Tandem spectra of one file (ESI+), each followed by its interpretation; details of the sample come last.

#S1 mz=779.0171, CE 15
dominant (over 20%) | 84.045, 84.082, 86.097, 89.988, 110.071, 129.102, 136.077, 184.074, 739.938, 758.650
Unassigned. The spectrum may be mixed. Observed at 378 s.

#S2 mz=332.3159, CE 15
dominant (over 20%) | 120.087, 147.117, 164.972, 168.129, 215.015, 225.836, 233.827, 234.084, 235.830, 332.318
Tentative composition C19H42NO3+. A better scan would help confirm this. Some main peaks are unassigned, so the spectrum may be mixed. Observed at 480 s.

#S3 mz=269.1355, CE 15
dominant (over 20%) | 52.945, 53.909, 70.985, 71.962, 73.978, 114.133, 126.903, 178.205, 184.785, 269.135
Not annotated. Observed at 374 s.

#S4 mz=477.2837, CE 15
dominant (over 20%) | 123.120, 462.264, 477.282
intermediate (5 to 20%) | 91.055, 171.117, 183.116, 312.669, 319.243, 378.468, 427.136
Not annotated. Observed at 431 s.

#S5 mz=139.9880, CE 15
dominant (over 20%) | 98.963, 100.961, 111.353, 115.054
Likely inorganic or metal-containing ion. A better scan would help confirm this. (p = 0.78) The spectrum may be mixed. Observed at 436 s.

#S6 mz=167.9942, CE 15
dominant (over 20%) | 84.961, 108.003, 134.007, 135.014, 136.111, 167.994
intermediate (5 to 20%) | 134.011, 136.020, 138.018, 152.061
The ion is C7H6NS2+. A better scan would help confirm this. Observed at 456 s.

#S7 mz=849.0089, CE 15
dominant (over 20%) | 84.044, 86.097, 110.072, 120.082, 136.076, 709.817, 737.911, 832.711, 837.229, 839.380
Not annotated. The spectrum may be mixed. Observed at 377 s.

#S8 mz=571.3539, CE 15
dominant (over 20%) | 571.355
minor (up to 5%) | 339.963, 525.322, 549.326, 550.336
Likely multiply charged ion. This ion alone may not settle the call. (p = 0.90). Observed at 488 s.

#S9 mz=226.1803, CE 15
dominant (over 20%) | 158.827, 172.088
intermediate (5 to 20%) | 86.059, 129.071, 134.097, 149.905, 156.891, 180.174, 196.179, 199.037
Tentative composition C13H24NO2+. A better scan would help confirm this. Some main peaks are unassigned, so the spectrum may be mixed. Observed at 418 s.

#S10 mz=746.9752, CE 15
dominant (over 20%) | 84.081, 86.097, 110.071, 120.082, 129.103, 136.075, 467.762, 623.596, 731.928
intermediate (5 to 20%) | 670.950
No annotation. The spectrum may be mixed. Observed at 378 s.

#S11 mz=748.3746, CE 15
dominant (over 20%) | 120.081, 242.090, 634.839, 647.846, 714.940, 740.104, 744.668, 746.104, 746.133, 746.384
Unassigned. The spectrum may be mixed. Observed at 363 s.

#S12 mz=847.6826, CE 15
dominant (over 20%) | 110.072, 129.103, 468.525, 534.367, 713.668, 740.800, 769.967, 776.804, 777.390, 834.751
Not annotated. The spectrum may be mixed. Observed at 394 s.

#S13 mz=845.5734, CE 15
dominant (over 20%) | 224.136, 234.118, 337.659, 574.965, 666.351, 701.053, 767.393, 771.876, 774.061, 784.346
Tentative composition C46H83N2NaO8P+. This ion alone may not settle the call. The spectrum may be mixed. Observed at 407 s.

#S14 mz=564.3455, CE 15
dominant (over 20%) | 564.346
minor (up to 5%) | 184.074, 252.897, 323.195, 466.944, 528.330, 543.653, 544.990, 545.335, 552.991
Likely multiply charged ion. This ion alone may not settle the call. (p = 0.90) The spectrum may be mixed. Observed at 480 s.

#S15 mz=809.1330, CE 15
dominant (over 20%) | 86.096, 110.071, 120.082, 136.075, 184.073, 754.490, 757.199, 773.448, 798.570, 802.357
No confident match or formula. The spectrum may be mixed. Observed at 373 s.

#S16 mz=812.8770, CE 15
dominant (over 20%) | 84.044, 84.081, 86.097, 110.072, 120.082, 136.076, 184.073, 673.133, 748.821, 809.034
Unassigned. The spectrum may be mixed. Observed at 376 s.

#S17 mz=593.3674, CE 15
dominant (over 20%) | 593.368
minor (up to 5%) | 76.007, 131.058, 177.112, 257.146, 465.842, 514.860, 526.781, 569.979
Likely multiply charged ion. This ion alone may not settle the call. (p = 0.90). Observed at 487 s.

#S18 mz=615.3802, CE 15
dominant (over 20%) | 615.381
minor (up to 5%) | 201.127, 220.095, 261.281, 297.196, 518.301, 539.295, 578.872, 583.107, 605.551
Likely multiply charged ion. This ion alone may not settle the call. (p = 0.90). Observed at 488 s.

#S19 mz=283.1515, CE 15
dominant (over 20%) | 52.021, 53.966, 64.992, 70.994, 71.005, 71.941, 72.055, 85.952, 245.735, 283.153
Unknown. Observed at 404 s.

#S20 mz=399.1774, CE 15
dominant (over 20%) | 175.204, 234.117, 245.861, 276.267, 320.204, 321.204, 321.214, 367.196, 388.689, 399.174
Not annotated. Observed at 401 s.

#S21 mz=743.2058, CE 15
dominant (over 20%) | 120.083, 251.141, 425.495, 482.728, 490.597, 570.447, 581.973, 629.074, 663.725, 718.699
Unassigned. The spectrum may be mixed. Observed at 361 s.

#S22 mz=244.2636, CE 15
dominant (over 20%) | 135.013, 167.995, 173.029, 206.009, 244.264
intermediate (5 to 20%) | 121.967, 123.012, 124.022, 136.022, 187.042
Tentative composition C15H34NO+. A better scan would help confirm this. Some main peaks are unassigned, so the spectrum may be mixed. Observed at 441 s.

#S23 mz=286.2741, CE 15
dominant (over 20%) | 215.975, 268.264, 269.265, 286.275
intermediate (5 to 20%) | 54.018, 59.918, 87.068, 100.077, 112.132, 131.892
Tentative composition C17H36NO2+. (p = 0.80). Observed at 458 s.
Peaks: 286.275: precursor; 268.264: C17H34NO+ loss of H2O; 100.077: C5H10NO+

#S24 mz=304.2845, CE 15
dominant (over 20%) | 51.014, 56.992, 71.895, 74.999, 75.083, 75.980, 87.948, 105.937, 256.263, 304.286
The ion is C17H38NO3+. A better scan would help confirm this. Some main peaks are unassigned, so the spectrum may be mixed. Observed at 449 s.

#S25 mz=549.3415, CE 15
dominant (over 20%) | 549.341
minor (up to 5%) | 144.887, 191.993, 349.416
Likely multiply charged ion. This ion alone may not settle the call. (p = 0.90). Observed at 490 s.

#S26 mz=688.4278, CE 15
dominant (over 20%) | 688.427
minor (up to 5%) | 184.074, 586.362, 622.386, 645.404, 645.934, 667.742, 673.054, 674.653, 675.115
Likely multiply charged ion. This ion alone may not settle the call. (p = 0.90) The spectrum may be mixed. Observed at 494 s.

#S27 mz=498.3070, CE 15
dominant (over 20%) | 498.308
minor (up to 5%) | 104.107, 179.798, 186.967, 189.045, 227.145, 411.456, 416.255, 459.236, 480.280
Likely multiply charged ion. This ion alone may not settle the call. (p = 0.90). Observed at 484 s.

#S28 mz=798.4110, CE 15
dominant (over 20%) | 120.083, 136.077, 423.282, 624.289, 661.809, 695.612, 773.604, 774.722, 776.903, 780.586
Not annotated. The spectrum may be mixed. Observed at 365 s.

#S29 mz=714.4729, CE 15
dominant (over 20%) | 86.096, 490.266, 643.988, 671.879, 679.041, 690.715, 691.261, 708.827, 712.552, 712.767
Unknown. The spectrum may be mixed. Observed at 368 s.

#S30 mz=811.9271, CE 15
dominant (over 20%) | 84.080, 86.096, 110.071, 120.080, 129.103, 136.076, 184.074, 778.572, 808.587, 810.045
Unknown. The spectrum may be mixed. Observed at 373 s.

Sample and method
Instrument: Waters SYNAPT G2-S
